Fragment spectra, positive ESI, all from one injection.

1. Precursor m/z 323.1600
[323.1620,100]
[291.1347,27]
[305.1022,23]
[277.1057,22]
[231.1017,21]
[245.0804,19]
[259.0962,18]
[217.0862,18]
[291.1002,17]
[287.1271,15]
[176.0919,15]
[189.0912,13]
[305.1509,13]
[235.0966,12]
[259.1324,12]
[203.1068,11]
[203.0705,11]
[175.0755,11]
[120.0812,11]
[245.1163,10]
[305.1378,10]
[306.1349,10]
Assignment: Best ion formula, uncertain: C16H23N2O5+. (p = 0.52). RT 666 s.
Peak assignments: m/z 120.0812 C8H10N+ | m/z 175.0755 C11H11O2+ | m/z 176.0919 C7H14NO4+ | m/z 189.0912 C12H13O2+ | m/z 203.0705 C12H11O3+ | m/z 203.1068 C13H15O2+ | m/z 217.0862 C13H13O3+ | m/z 231.1017 C14H15O3+ (loss of C2H8N2O2) | m/z 235.0966 C13H15O4+ (loss of C3H8N2O) | m/z 245.0804 C14H13O4+ (loss of C2H10N2O) | m/z 259.0962 C15H15O4+ (loss of CH8N2O) | m/z 291.1347 C15H19N2O4+ (loss of CH4O) | m/z 323.1620 C16H23N2O5+ precursor

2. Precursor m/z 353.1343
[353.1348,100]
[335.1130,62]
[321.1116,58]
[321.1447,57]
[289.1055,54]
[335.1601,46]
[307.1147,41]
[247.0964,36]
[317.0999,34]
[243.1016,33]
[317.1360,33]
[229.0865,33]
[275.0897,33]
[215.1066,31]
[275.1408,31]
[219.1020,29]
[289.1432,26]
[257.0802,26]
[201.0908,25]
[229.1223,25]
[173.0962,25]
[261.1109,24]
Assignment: Best ion formula, uncertain: C16H21N2O7+. The call may need more than this one scan. (p = 0.73). RT 643 s.
Peak assignments: m/z 173.0962 C12H13O+ | m/z 201.0908 C13H13O2+ | m/z 215.1066 C14H15O2+ | m/z 219.1020 C13H15O3+ | m/z 229.0865 C14H13O3+ | m/z 229.1223 C15H17O2+ | m/z 243.1016 C15H15O3+ | m/z 247.0964 C14H15O4+ | m/z 257.0802 C15H13O4+ (loss of CH8N2O3) | m/z 353.1348 C16H21N2O7+ precursor

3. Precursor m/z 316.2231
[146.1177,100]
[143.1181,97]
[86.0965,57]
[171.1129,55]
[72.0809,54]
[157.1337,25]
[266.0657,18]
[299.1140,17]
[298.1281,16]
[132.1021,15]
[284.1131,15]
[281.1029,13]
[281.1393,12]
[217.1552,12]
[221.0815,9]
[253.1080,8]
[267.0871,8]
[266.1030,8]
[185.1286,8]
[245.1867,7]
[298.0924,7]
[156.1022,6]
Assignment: Best ion formula, uncertain: C15H30N3O4+. The call may need more than this one scan. (p = 0.84). RT 679 s.
Possible structures for C15H29N3O4 [M+H]+ (probability): CC(C)C(N)C(=O)NC(C(=O)NC(C(=O)O)C(C)C)C(C)C 28% | not listed 72%
Peak assignments: m/z 72.0809 C4H10N+ | m/z 86.0965 C5H12N+ | m/z 132.1021 C6H14NO2+ | m/z 143.1181 C7H15N2O+ | m/z 146.1177 C7H16NO2+ | m/z 156.1022 C8H14NO2+ | m/z 157.1337 C8H17N2O+ | m/z 171.1129 C8H15N2O2+ | m/z 185.1286 C9H17N2O2+ | m/z 217.1552 C10H21N2O3+ (loss of C5H9NO) | m/z 245.1867 C12H25N2O3+ (loss of C3H5NO)

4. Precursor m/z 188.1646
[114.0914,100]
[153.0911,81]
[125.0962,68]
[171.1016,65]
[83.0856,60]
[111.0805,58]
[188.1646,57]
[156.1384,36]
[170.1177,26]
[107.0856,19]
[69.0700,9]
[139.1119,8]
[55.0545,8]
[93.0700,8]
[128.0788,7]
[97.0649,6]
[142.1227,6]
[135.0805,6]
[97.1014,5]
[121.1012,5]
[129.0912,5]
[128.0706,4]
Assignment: C10H22NO2+; most likely C10H21NO2 as [M+H]+. No structure assigned. (p = 0.85). RT 668 s.
Peak assignments: m/z 55.0545 C4H7+ | m/z 69.0700 C5H9+ | m/z 83.0856 C6H11+ | m/z 93.0700 C7H9+ (loss of C3H13NO2) | m/z 97.0649 C6H9O+ (loss of C4H13NO) | m/z 97.1014 C7H13+ (loss of C3H9NO2) | m/z 107.0856 C8H11+ (loss of C2H11NO2) | m/z 111.0805 C7H11O+ (loss of C3H11NO) | m/z 114.0914 C6H12NO+ (loss of C4H10O) | m/z 121.1012 C9H13+ (loss of CH9NO2) | m/z 125.0962 C8H13O+ (loss of C2H9NO) | m/z 129.0912 C7H13O2+ (loss of C3H9N) | m/z 139.1119 C9H15O+ (loss of CH7NO) | m/z 142.1227 C8H16NO+ (loss of C2H6O) | m/z 156.1384 C9H18NO+ (loss of CH4O) | m/z 188.1646 C10H22NO2+ precursor

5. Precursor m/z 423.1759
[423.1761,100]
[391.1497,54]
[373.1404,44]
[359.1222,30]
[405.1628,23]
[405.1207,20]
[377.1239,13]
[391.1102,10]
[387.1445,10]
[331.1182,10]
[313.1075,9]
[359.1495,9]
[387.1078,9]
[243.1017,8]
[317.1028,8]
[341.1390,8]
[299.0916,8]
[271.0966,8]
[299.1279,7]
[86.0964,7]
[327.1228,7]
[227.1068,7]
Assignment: Mass differences fit CH4O to 391.1497. Low-mass fragments fit 86.0964 C5H12N+. RT 659 s.

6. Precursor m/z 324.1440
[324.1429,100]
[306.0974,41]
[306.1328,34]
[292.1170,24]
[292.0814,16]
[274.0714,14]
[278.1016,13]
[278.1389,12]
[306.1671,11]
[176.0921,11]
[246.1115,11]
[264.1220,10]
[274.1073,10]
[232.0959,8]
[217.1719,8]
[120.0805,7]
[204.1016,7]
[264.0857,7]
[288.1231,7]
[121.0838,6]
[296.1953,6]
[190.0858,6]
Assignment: C16H22NO6+; most likely C16H21NO6 as [M+H]+. No structure assigned. RT 650 s.

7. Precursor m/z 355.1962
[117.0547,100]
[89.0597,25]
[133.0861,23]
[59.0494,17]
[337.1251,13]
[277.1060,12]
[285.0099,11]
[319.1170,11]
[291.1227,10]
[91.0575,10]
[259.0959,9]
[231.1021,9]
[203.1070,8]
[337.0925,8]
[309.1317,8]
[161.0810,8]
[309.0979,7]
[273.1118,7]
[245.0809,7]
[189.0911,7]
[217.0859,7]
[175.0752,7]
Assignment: [M+H]+ of C15H30O9; a weak lead is COC(=O)COCCOCCOCCOCCOCCOCCO or something close to it. Likely class: Carboxylic acids and derivatives. (p = 0.51). RT 675 s.
Possible structures for C15H30O9 [M+H]+ (probability): COC(=O)COCCOCCOCCOCCOCCOCCO 27% | not listed 73%
Peak assignments: m/z 59.0494 C3H7O+ | m/z 89.0597 C4H9O2+ | m/z 117.0547 C5H9O3+ | m/z 133.0861 C6H13O3+ | m/z 161.0810 C7H13O4+ | m/z 175.0752 C11H11O2+ | m/z 189.0911 C12H13O2+

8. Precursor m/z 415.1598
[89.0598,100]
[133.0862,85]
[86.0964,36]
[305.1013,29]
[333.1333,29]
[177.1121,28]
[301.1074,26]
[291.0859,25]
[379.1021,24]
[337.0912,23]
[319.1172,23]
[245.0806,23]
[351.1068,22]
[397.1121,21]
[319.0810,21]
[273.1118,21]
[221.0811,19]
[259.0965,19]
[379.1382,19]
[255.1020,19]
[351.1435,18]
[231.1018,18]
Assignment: Mass differences fit 2 H2O to 379.1382, CH2O2 + H2O to 351.1435. Low-mass fragments fit 133.0862 C6H13O3+, 89.0598 C4H9O2+, 86.0964 C5H12N+. RT 656 s.

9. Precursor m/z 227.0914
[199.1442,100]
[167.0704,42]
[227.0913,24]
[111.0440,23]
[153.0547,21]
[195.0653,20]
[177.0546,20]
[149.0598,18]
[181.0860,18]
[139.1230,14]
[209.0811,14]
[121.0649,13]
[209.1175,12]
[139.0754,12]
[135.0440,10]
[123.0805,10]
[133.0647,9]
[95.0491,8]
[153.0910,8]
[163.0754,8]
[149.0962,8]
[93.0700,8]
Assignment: C11H15O5+; most likely C11H14O5 as [M+H]+. No structure assigned. (p = 0.78). RT 672 s.
Peak assignments: m/z 93.0700 C7H9+ | m/z 95.0491 C6H7O+ | m/z 111.0440 C6H7O2+ | m/z 121.0649 C8H9O+ | m/z 123.0805 C8H11O+ | m/z 133.0647 C9H9O+ (loss of C2H6O4) | m/z 135.0440 C8H7O2+ (loss of C3H8O3) | m/z 139.0754 C8H11O2+ (loss of C3H4O3) | m/z 149.0598 C9H9O2+ (loss of C2H6O3) | m/z 149.0962 C10H13O+ (loss of CH2O4) | m/z 153.0547 C8H9O3+ (loss of C3H6O2) | m/z 153.0910 C9H13O2+ (loss of C2H2O3) | m/z 163.0754 C10H11O2+ (loss of CH2O2 + H2O) | m/z 167.0704 C9H11O3+ (loss of C2H4O2) | m/z 177.0546 C10H9O3+ (loss of CH6O2) | m/z 181.0860 C10H13O3+ (loss of CH2O2) | m/z 195.0653 C10H11O4+ (loss of CH4O) | m/z 209.0811 C11H13O4+ (loss of H2O) | m/z 227.0913 C11H15O5+ precursor

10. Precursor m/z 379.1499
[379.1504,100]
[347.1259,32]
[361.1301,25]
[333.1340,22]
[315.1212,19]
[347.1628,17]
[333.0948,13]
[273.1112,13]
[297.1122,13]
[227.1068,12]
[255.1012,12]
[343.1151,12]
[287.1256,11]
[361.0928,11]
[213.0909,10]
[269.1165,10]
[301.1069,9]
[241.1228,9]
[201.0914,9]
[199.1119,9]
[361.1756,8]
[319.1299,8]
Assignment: Best ion formula, uncertain: C18H23N2O7+. The call may need more than this one scan. (p = 0.74). RT 648 s.
Peak assignments: m/z 199.1119 C14H15O+ | m/z 201.0914 C13H13O2+ | m/z 213.0909 C14H13O2+ | m/z 227.1068 C15H15O2+ | m/z 241.1228 C16H17O2+ | m/z 255.1012 C16H15O3+ | m/z 269.1165 C17H17O3+ | m/z 301.1069 C17H17O5+ (loss of CH6N2O2) | m/z 319.1299 C16H19N2O5+ (loss of C2H4O2) | m/z 379.1504 C18H23N2O7+ precursor

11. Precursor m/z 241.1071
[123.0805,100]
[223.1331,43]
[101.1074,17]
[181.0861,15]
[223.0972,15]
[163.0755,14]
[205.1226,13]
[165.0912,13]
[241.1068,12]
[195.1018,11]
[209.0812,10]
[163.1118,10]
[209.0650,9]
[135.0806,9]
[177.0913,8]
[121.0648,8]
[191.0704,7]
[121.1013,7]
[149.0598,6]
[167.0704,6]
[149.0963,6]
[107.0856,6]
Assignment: C12H17O5+; most likely C12H16O5 as [M+H]+. No structure assigned. (p = 0.80). RT 636 s.
Peak assignments: m/z 107.0856 C8H11+ | m/z 121.0648 C8H9O+ | m/z 121.1013 C9H13+ | m/z 123.0805 C8H11O+ | m/z 135.0806 C9H11O+ | m/z 149.0598 C9H9O2+ (loss of C3H8O3) | m/z 149.0963 C10H13O+ (loss of C2H4O4) | m/z 163.0755 C10H11O2+ (loss of C2H6O3) | m/z 163.1118 C11H15O+ (loss of CH2O4) | m/z 165.0912 C10H13O2+ (loss of C2H4O3) | m/z 167.0704 C9H11O3+ (loss of C3H6O2) | m/z 177.0913 C11H13O2+ (loss of CH2O2 + H2O) | m/z 181.0861 C10H13O3+ (loss of C2H4O2) | m/z 191.0704 C11H11O3+ (loss of CH6O2) | m/z 195.1018 C11H15O3+ (loss of CH2O2) | m/z 209.0812 C11H13O4+ (loss of CH4O) | m/z 223.0972 C12H15O4+ (loss of H2O) | m/z 241.1068 C12H17O5+ precursor

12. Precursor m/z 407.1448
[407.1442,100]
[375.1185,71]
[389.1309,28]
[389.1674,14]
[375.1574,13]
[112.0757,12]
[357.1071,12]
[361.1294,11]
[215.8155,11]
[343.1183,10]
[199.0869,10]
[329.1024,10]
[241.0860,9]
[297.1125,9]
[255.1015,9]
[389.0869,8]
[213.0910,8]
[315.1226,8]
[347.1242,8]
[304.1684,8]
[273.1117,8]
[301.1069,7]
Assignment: Best ion formula, uncertain: C19H23N2O8+. Another ion of the same compound would help confirm this. (p = 0.52). RT 648 s.
Peak assignments: m/z 112.0757 C6H10NO+ | m/z 199.0869 C12H11N2O+ | m/z 213.0910 C14H13O2+ | m/z 241.0860 C15H13O3+ | m/z 255.1015 C16H15O3+ | m/z 273.1117 C16H17O4+ | m/z 297.1125 C18H17O4+ | m/z 301.1069 C17H17O5+ | m/z 315.1226 C18H19O5+ (loss of CH4N2O3) | m/z 329.1024 C18H17O6+ (loss of CH6N2O2) | m/z 347.1242 C17H19N2O6+ (loss of C2H4O2) | m/z 375.1185 C18H19N2O7+ (loss of CH4O) | m/z 407.1442 C19H23N2O8+ precursor

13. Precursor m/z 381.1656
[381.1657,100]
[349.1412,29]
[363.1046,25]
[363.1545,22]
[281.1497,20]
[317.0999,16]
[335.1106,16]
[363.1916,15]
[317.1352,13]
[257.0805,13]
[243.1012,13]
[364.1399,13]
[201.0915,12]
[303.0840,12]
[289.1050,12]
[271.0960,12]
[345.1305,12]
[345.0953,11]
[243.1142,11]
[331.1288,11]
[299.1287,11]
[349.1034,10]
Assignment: Mass differences fit NH3 to 364.1399, H2O to 363.1545. RT 640 s.

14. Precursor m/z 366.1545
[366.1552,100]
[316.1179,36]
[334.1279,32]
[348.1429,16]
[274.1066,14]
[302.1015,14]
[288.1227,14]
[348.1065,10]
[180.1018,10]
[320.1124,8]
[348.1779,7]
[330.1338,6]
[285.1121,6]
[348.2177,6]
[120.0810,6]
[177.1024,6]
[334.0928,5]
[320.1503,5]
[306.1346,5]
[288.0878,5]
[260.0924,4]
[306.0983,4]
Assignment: C18H24NO7+; most likely C18H23NO7 as [M+H]+. No structure assigned. (p = 0.84). RT 650 s.
Peak assignments: m/z 120.0810 C8H10N+ | m/z 180.1018 C10H14NO2+ | m/z 260.0924 C14H14NO4+ | m/z 285.1121 C17H17O4+ (loss of CH7NO3) | m/z 288.0878 C15H14NO5+ (loss of C3H10O2) | m/z 288.1227 C16H18NO4+ (loss of C2H6O3) | m/z 306.0983 C15H16NO6+ (loss of C3H8O) | m/z 306.1346 C16H20NO5+ (loss of C2H4O2) | m/z 316.1179 C17H18NO5+ (loss of CH6O2) | m/z 320.1124 C16H18NO6+ (loss of C2H6O) | m/z 320.1503 C17H22NO5+ (loss of CH2O2) | m/z 330.1338 C18H20NO5+ (loss of 2 H2O) | m/z 334.1279 C17H20NO6+ (loss of CH4O) | m/z 366.1552 C18H24NO7+ precursor

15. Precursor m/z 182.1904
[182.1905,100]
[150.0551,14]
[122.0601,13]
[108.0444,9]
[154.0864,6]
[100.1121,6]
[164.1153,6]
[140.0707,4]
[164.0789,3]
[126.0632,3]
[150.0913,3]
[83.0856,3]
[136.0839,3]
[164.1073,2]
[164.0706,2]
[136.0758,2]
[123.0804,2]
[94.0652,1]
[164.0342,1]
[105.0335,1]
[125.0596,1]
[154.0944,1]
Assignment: Best ion formula, uncertain: C12H24N+. RT 679 s.

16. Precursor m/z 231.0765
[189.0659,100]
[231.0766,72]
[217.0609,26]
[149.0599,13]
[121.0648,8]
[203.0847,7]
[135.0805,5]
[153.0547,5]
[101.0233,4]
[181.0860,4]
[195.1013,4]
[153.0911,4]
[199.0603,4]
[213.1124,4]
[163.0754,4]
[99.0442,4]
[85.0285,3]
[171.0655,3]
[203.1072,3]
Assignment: C12H11N2O3+; most likely C12H10N2O3 as [M+H]+. No structure assigned. (p = 0.86). RT 641 s.
Peak assignments: m/z 101.0233 C4H5O3+ | m/z 121.0648 C8H9O+ | m/z 135.0805 C9H11O+ (loss of C3N2O2) | m/z 149.0599 C9H9O2+ (loss of C3H2N2O) | m/z 153.0547 C8H9O3+ (loss of C4H2N2) | m/z 189.0659 C10H9N2O2+ (loss of C2H2O) | m/z 217.0609 C11H9N2O3+ (loss of CH2) | m/z 231.0766 C12H11N2O3+ precursor

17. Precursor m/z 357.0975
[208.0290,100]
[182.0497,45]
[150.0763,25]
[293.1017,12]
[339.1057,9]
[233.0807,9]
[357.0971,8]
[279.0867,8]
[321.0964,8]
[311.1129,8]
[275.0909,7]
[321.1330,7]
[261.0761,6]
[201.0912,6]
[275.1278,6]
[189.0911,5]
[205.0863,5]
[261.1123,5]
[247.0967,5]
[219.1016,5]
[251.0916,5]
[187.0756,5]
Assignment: Reads as metal adduct ion. (p = 0.65). RT 634 s.

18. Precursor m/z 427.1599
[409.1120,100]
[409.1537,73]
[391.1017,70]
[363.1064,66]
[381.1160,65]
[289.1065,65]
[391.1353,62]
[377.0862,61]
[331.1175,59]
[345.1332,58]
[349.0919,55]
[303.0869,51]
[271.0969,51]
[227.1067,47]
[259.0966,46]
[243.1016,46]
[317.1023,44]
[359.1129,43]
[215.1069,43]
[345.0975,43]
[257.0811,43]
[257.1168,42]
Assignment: C20H27O10+; most likely C20H26O10 as [M+H]+. No structure assigned. (p = 0.96). RT 636 s.
Peak assignments: m/z 215.1069 C14H15O2+ | m/z 227.1067 C15H15O2+ | m/z 243.1016 C15H15O3+ | m/z 257.1168 C16H17O3+ | m/z 259.0966 C15H15O4+ | m/z 289.1065 C16H17O5+ | m/z 317.1023 C17H17O6+ | m/z 331.1175 C18H19O6+ (loss of C2H8O4) | m/z 345.0975 C18H17O7+ (loss of C2H10O3) | m/z 345.1332 C19H21O6+ (loss of CH6O4) | m/z 349.0919 C17H17O8+ (loss of C3H10O2) | m/z 359.1129 C19H19O7+ (loss of CH8O3)

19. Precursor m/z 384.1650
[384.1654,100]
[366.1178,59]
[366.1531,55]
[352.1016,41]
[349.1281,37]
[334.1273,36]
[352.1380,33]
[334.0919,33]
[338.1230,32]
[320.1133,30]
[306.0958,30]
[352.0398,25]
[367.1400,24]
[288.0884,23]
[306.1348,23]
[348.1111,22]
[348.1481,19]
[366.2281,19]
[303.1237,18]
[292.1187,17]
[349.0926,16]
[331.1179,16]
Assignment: Ion formula C18H26NO8+; adduct and structure open. RT 666 s.

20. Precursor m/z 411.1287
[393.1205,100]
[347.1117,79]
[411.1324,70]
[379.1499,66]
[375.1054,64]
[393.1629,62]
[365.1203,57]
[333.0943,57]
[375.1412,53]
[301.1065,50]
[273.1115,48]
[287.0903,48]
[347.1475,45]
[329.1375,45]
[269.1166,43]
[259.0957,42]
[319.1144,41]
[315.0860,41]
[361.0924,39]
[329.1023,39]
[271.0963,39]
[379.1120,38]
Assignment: Best ion formula, uncertain: C19H23O10+. (p = 0.67). RT 643 s.
Peak assignments: m/z 269.1166 C17H17O3+ | m/z 271.0963 C16H15O4+ | m/z 273.1115 C16H17O4+ | m/z 301.1065 C17H17O5+ | m/z 315.0860 C17H15O6+ (loss of C2H8O4) | m/z 329.1023 C18H17O6+ (loss of CH6O4) | m/z 361.0924 C18H17O8+ (loss of CH6O2) | m/z 411.1324 C19H23O10+ precursor

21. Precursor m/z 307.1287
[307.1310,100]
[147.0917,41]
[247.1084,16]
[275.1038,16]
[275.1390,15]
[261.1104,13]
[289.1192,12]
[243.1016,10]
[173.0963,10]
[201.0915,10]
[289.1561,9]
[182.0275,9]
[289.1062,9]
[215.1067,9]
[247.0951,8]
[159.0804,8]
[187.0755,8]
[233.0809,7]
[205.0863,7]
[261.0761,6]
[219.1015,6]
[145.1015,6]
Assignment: Mass differences fit H2O to 289.1192, CH4O to 275.1038, C2H4O2 to 247.1084. Low-mass fragments fit 147.0917 C9H11N2+, 145.1015 C11H13+. RT 661 s.

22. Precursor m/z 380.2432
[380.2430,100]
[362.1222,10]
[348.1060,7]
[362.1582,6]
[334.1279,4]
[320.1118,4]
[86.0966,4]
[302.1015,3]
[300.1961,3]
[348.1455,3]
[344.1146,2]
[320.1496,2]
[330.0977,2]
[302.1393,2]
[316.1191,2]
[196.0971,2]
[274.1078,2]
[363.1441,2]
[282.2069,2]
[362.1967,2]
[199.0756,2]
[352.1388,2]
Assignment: Low-mass fragments fit 86.0966 C5H12N+. RT 669 s.

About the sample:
Listed for the study as a whole: Synechococcus, environmental samples
MS platform: Q Exactive HF
Study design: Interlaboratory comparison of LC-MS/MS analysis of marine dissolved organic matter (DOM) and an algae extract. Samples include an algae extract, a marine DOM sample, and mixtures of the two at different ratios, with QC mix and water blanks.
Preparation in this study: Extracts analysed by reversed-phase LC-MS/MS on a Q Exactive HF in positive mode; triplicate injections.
Method: positive mode LC-MS/MS, Q Exactive HF
Dataset: DOM Interlab-LCMS 2021 - Lab24
Repository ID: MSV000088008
